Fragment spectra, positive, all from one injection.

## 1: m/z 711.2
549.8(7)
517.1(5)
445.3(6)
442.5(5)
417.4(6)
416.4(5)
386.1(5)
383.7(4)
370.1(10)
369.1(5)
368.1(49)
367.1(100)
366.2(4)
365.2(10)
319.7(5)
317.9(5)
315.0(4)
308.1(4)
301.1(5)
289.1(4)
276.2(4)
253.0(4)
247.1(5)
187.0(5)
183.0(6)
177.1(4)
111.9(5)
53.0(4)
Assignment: Best ion formula, uncertain: C30H40NaO18+. Estimated probability 0.56. Eluted at 4.6 min.

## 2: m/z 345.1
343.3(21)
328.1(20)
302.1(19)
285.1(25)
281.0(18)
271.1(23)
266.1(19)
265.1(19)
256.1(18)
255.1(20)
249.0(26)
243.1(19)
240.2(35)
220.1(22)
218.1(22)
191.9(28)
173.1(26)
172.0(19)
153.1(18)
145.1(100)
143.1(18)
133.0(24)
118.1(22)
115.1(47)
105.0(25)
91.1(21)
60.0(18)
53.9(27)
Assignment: Best ion formula, uncertain: C19H22ClN2S+. This scan alone may not settle the call. Eluted at 4.7 min.

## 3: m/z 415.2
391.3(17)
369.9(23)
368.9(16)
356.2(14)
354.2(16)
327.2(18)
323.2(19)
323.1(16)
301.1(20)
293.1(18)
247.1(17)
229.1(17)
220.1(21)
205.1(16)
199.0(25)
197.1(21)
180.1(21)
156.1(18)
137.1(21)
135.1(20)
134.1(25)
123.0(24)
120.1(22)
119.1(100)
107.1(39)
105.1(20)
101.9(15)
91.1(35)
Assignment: The ion is C24H31O6+. This scan alone may not settle the call. Eluted at 5.2 min.

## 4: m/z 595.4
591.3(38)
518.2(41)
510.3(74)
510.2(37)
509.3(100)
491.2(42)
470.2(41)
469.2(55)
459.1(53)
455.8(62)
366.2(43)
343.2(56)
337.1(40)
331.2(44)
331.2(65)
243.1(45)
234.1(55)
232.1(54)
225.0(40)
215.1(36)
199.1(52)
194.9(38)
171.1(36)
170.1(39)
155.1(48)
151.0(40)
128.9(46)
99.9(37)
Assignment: Best ion formula, uncertain: C33H55O9+. This scan alone may not settle the call. Eluted at 6.2 min.

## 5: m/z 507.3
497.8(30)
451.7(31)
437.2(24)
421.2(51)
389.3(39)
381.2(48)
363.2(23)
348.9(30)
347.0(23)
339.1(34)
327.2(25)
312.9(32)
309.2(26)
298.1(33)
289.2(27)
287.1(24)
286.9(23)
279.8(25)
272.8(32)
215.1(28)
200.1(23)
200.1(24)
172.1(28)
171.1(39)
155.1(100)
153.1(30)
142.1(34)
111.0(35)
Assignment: Best ion formula, uncertain: C29H47O7+. This scan alone may not settle the call. Eluted at 6.2 min.

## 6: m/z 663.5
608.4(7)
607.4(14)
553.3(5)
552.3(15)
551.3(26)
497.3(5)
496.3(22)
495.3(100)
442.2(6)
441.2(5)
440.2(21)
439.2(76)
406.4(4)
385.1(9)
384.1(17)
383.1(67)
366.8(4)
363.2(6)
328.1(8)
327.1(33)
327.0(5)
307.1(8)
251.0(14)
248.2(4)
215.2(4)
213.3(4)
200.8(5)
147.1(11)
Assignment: [M+H]+ of C42H63O4P; best candidate, uncertain: Tris(2,4-di-tert-butylphenyl)phosphate, CC(C)(C)c1ccc(OP(=O)(Oc2ccc(C(C)(C)C)cc2C(C)(C)C)Oc2ccc(C(C)(C)C)cc2C(C)(C)C)c(C(C)(C)C)c1. Likely class: Organic phosphoric acids and derivatives. Estimated probability 0.53. Eluted at 6.8 min.
Possible structures for C42H63O4P [M+H]+ (probability): Tris(2,4-di-tert-butylphenyl)phosphate, CC(C)(C)c1ccc(OP(=O)(Oc2ccc(C(C)(C)C)cc2C(C)(C)C)Oc2ccc(C(C)(C)C)cc2C(C)(C)C)c(C(C)(C)C)c1: 0.53; something else: 0.47

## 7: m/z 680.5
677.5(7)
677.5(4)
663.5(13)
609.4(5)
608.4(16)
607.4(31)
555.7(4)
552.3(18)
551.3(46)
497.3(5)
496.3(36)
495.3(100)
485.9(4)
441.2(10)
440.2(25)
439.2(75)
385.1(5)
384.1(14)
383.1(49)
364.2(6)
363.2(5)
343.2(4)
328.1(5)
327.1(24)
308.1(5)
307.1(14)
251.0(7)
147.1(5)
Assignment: [M+NH4]+ of C42H63O4P, probably Tris(2,4-di-tert-butylphenyl)phosphate, CC(C)(C)c1ccc(OP(=O)(Oc2ccc(C(C)(C)C)cc2C(C)(C)C)Oc2ccc(C(C)(C)C)cc2C(C)(C)C)c(C(C)(C)C)c1. Estimated probability 0.82. Eluted at 7.2 min.
Possible structures for C42H63O4P [M+NH4]+ (probability): Tris(2,4-di-tert-butylphenyl)phosphate, CC(C)(C)c1ccc(OP(=O)(Oc2ccc(C(C)(C)C)cc2C(C)(C)C)Oc2ccc(C(C)(C)C)cc2C(C)(C)C)c(C(C)(C)C)c1: 0.82; something else: 0.18

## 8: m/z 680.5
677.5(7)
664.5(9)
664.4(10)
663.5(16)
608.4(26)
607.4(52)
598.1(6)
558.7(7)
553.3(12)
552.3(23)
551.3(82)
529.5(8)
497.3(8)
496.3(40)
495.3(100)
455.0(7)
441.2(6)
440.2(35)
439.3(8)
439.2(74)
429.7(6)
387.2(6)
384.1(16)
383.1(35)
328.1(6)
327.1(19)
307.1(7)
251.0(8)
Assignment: [M+NH4]+ of C42H63O4P, probably Tris(2,4-di-tert-butylphenyl)phosphate, CC(C)(C)c1ccc(OP(=O)(Oc2ccc(C(C)(C)C)cc2C(C)(C)C)Oc2ccc(C(C)(C)C)cc2C(C)(C)C)c(C(C)(C)C)c1. Estimated probability 0.82. Eluted at 7.3 min.
Possible structures for C42H63O4P [M+NH4]+ (probability): Tris(2,4-di-tert-butylphenyl)phosphate, CC(C)(C)c1ccc(OP(=O)(Oc2ccc(C(C)(C)C)cc2C(C)(C)C)Oc2ccc(C(C)(C)C)cc2C(C)(C)C)c(C(C)(C)C)c1: 0.82; something else: 0.18

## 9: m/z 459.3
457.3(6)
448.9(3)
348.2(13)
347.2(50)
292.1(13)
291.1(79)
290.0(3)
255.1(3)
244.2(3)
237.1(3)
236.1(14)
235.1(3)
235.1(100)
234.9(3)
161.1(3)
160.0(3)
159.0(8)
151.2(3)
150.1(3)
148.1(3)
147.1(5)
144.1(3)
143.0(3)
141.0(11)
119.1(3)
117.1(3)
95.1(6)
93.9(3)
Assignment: Best ion formula, uncertain: C28H44O3P+. Estimated probability 0.66. Eluted at 8.1 min.
Possible structures for C28H43O3P [M+H]+ (probability): bis(2,4-ditert-butylphenyl) hydrogen phosphite, CC(C)(C)c1ccc(OP(O)Oc2ccc(C(C)(C)C)cc2C(C)(C)C)c(C(C)(C)C)c1: 0.30; bis(2,6-ditert-butylphenyl) hydrogen phosphite, CC(C)(C)c1cccc(C(C)(C)C)c1OP(O)Oc1c(C(C)(C)C)cccc1C(C)(C)C: 0.06; bis(3,4-ditert-butylphenyl) hydrogen phosphite, CC(C)(C)c1ccc(OP(O)Oc2ccc(C(C)(C)C)c(C(C)(C)C)c2)cc1C(C)(C)C: 0.04; bis(4-tert-butylphenyl) 2-ethylhexyl phosphite, CCCCC(CC)COP(Oc1ccc(C(C)(C)C)cc1)Oc1ccc(C(C)(C)C)cc1: 0.03; something else: 0.57

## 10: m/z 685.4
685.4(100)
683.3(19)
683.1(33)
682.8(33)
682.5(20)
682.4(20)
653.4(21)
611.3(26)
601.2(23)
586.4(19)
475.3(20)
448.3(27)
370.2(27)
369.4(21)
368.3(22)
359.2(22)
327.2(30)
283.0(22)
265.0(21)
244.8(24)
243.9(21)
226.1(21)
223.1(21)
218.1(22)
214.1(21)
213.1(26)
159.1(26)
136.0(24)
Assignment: Best ion formula, uncertain: C42H63NaO4P+. This ion alone may not settle the call. Eluted at 8.7 min.

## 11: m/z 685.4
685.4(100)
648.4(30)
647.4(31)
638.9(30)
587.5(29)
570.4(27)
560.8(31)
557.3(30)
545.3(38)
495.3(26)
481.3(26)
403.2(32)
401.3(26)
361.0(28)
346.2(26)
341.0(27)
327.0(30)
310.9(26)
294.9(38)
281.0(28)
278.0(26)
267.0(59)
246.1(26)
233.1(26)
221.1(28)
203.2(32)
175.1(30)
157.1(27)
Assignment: Best ion formula, uncertain: C42H63NaO4P+. This ion alone may not settle the call. Eluted at 8.7 min.

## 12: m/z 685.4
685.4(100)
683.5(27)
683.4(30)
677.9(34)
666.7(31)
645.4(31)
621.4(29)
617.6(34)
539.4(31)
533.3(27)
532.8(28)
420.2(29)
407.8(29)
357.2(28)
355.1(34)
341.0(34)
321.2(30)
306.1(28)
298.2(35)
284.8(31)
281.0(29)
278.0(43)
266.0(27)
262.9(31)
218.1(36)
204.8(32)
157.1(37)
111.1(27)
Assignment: Best ion formula, uncertain: C42H63NaO4P+. This ion alone may not settle the call. Eluted at 8.7 min.

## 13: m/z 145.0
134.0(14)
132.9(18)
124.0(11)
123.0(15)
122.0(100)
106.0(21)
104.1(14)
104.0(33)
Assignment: Likely inorganic or metal-containing ion. This scan alone may not settle the call. Estimated probability 0.52. Eluted at 8.8 min.

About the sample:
Mass spectrometer: maXis
Preparation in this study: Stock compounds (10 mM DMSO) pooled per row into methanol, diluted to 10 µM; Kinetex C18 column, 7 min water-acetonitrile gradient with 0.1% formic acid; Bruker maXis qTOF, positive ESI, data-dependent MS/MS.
Run details: run type: standard; dose: 10 µM; extract: methanol
Study: NIH Pharmacologically Active Library
Repository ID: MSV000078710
